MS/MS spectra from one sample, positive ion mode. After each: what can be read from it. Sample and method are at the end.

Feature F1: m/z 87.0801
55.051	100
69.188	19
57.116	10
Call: Composition C5H11O+; not identified further. A better scan would help confirm this. Some main peaks are unassigned, so the spectrum may be mixed. Elutes at 12.0 min.

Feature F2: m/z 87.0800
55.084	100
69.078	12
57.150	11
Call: Ion formula probably C5H11O+. A better scan would help confirm this. Some main peaks are unassigned, so the spectrum may be mixed. Elutes at 13.2 min.

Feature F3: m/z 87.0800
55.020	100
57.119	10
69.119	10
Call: Ion formula probably C5H11O+. A better scan would help confirm this. Some main peaks are unassigned, so the spectrum may be mixed. Elutes at 12.1 min.

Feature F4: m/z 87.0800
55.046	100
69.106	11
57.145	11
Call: Ion formula probably C5H11O+. A better scan would help confirm this. Some main peaks are unassigned, so the spectrum may be mixed. Elutes at 13.1 min.

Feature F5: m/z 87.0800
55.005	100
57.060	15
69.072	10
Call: Ion formula probably C5H11O+. A better scan would help confirm this. Some main peaks are unassigned, so the spectrum may be mixed. Elutes at 12.5 min.

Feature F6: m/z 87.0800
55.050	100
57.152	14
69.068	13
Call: Ion formula probably C5H11O+. A better scan would help confirm this. Some main peaks are unassigned, so the spectrum may be mixed. Elutes at 13.2 min.

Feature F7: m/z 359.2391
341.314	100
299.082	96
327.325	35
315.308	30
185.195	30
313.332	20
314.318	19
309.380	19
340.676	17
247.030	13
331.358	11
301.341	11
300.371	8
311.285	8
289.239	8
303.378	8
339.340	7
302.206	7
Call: Reads as siloxane background ion. A better scan would help confirm this. Elutes at 11.8 min.

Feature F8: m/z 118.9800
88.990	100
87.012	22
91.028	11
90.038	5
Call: Reads as inorganic or metal-containing ion. A better scan would help confirm this. Elutes at 12.1 min.

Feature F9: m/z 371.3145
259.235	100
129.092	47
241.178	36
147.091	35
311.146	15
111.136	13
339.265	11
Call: Ion formula probably C22H43O4+. A better scan would help confirm this. Some main peaks are unassigned, so the spectrum may be mixed. Elutes at 11.8 min.

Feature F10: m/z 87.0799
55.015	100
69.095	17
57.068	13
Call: Ion formula probably C5H11O+. A better scan would help confirm this. Some main peaks are unassigned, so the spectrum may be mixed. Elutes at 13.2 min.

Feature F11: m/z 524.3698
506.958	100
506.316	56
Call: Ion formula probably C26H55NO7P+. A better scan would help confirm this. Some main peaks are unassigned, so the spectrum may be mixed. Elutes at 12.7 min.

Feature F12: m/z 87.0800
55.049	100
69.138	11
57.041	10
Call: Ion formula probably C5H11O+. A better scan would help confirm this. Some main peaks are unassigned, so the spectrum may be mixed. Elutes at 13.1 min.

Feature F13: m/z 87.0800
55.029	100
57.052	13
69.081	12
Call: Ion formula probably C5H11O+. A better scan would help confirm this. Some main peaks are unassigned, so the spectrum may be mixed. Elutes at 12.1 min.

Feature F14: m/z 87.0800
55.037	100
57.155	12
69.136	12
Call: Ion formula probably C5H11O+. A better scan would help confirm this. Some main peaks are unassigned, so the spectrum may be mixed. Elutes at 13.1 min.

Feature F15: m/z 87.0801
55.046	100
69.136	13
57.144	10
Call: Ion formula probably C5H11O+. A better scan would help confirm this. Some main peaks are unassigned, so the spectrum may be mixed. Elutes at 11.9 min.

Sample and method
Sample origin: Homo sapiens
MS platform: LTQ Orbitrap Velos (Thermo Scientific)
Run details: material: maternal plasma
Data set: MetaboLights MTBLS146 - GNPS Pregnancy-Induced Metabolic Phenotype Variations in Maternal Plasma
